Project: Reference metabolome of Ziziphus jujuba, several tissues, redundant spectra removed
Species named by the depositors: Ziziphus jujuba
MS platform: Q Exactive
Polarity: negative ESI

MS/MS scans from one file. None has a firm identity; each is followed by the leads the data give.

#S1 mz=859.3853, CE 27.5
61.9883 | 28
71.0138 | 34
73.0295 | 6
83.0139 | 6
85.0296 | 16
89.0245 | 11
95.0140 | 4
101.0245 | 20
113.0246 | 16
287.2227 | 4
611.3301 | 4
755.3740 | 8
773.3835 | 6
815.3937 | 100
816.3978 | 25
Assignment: By mass alone: 113.0246 C5H5O3-, 101.0245 C4H5O3-, 89.0245 C3H5O3-, 85.0296 C4H5O2-, 83.0139 C4H3O2-, 73.0295 C3H5O2-, 71.0138 C3H3O2-.

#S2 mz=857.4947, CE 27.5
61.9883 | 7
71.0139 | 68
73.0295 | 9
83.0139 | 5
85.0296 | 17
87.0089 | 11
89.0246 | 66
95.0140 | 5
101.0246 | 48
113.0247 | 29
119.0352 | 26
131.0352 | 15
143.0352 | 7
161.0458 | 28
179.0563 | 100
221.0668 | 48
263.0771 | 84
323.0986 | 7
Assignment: By mass alone: 161.0458 C6H9O5-, 143.0352 C6H7O4-, 131.0352 C5H7O4-, 119.0352 C4H7O4-, 113.0247 C5H5O3-, 101.0246 C4H5O3-, 89.0246 C3H5O3-, 87.0089 C3H3O3-, 85.0296 C4H5O2-, 73.0295 C3H5O2-, 71.0139 C3H3O2-.

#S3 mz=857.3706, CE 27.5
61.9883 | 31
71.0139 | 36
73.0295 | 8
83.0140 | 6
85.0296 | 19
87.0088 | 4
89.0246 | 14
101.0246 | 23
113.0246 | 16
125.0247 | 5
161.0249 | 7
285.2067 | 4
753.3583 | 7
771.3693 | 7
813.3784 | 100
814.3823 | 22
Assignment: By mass alone: 113.0246 C5H5O3-, 101.0246 C4H5O3-, 89.0246 C3H5O3-, 85.0296 C4H5O2-, 83.0140 C4H3O2-, 73.0295 C3H5O2-, 71.0139 C3H3O2-.
